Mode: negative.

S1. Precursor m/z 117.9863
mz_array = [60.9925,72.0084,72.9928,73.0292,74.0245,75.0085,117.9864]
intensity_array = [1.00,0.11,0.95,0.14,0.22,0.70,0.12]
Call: C3HO5-; most likely C3H2O5 as [M-H]-. No structure assigned. The selected precursor is its M+1 isotope peak. (p = 0.73). It comes off at 206 s. Collision energy 40.

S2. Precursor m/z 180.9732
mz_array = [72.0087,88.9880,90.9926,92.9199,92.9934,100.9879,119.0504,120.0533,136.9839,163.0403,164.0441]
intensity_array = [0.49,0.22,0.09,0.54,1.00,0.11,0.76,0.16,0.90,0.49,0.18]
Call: Reads as inorganic or metal-containing ion. (p = 0.80). It comes off at 207 s. Collision energy 40.

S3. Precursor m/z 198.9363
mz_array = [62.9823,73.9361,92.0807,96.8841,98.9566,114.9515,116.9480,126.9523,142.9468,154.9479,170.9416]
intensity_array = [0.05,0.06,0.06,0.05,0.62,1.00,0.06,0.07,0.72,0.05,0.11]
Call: Reads as inorganic or metal-containing ion. (p = 0.80). It comes off at 208 s. Collision energy 40.

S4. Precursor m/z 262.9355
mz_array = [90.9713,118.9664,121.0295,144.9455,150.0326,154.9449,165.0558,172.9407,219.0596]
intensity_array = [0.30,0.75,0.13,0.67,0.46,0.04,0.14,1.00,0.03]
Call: Reads as inorganic or metal-containing ion. (p = 0.80). It comes off at 209 s. Collision energy 40.

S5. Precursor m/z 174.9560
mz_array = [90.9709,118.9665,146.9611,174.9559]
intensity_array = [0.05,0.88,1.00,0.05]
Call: Reads as calcium adduct ion (CaC3H3O6-). (p = 0.89). It comes off at 211 s. Collision energy 40.

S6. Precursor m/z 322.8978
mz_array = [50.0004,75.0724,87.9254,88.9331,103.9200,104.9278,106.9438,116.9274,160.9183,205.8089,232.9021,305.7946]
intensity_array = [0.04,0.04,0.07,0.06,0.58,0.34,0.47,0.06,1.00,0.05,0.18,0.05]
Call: Reads as inorganic or metal-containing ion. (p = 0.80). It comes off at 211 s. Collision energy 40.

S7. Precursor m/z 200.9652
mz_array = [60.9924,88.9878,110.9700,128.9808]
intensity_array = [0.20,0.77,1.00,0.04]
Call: Reads as inorganic or metal-containing ion. (p = 0.80). It comes off at 212 s. Collision energy 40.

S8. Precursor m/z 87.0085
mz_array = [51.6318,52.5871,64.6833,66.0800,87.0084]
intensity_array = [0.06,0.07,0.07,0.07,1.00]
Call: Tentative composition C3H3O3-. This ion alone may not settle the call. It comes off at 212 s. Collision energy 40.

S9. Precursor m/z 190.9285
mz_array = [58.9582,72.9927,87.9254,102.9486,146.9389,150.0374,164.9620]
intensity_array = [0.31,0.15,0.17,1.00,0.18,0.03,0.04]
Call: Reads as inorganic or metal-containing ion. (p = 0.80). It comes off at 213 s. Collision energy 40.

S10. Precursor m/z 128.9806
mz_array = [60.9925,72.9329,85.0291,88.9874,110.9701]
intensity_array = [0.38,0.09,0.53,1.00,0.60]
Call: Neutral losses: H2O to 110.9701. The spectrum may be mixed. It comes off at 213 s. Collision energy 40.

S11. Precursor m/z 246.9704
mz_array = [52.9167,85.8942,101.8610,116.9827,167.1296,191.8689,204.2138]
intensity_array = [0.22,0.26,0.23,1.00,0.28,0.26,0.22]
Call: Reads as inorganic or metal-containing ion. (p = 0.65). It comes off at 214 s. Collision energy 40.

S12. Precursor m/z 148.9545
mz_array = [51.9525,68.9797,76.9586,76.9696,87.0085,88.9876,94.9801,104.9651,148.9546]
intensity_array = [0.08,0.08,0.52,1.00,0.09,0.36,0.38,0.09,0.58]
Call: Reads as inorganic or metal-containing ion. (p = 0.80). It comes off at 215 s. Collision energy 40.

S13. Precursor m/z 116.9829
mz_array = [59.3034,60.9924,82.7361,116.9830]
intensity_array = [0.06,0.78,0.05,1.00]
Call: C3HO5-; most likely C3H2O5 as [M-H]-. No structure assigned. Class: Carboxylic acids and derivatives. This scan alone may not settle the call. (p = 0.73). It comes off at 217 s. Collision energy 40.
Peak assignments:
  60.9924 CHO3- (loss of C2O2)
  116.9830 C3HO5- precursor
Candidates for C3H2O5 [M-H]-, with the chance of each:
  Mesoxalic acid, O=C(O)C(=O)C(=O)O: 22%
  not listed: 78%

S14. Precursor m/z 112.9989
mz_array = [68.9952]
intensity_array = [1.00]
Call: Tentative composition C3HN2O3-. This scan alone may not settle the call. Some main peaks are unassigned, so the spectrum may be mixed. The spectrum may be mixed. It comes off at 217 s. Collision energy 40.

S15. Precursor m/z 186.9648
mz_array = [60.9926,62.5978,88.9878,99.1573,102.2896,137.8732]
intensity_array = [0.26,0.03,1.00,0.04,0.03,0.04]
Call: Reads as inorganic or metal-containing ion. This scan alone may not settle the call. (p = 0.78). It comes off at 218 s. Collision energy 40.

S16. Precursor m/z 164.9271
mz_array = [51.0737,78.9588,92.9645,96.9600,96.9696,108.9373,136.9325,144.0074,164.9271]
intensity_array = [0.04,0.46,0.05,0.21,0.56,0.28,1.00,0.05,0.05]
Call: Reads as inorganic or metal-containing ion. (p = 0.80). It comes off at 218 s. Collision energy 40.

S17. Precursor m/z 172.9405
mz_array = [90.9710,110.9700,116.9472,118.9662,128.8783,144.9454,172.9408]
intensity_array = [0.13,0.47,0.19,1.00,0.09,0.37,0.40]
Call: Reads as inorganic or metal-containing ion. (p = 0.80). It comes off at 219 s. Collision energy 40.

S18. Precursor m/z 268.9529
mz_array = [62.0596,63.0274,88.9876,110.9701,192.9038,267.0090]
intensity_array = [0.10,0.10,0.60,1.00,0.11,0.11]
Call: Reads as inorganic or metal-containing ion. (p = 0.65). It comes off at 219 s. Collision energy 40.

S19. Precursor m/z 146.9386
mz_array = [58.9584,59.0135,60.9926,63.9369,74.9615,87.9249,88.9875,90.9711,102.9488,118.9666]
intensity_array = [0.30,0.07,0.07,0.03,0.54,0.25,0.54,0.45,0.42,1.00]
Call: Reads as inorganic or metal-containing ion. (p = 0.80) The spectrum may be mixed. It comes off at 219 s. Collision energy 40.

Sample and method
Species: Canis lupus familiaris
Mass spectrometer: Thermo Q Exactive Orbitrap
Material: serum
This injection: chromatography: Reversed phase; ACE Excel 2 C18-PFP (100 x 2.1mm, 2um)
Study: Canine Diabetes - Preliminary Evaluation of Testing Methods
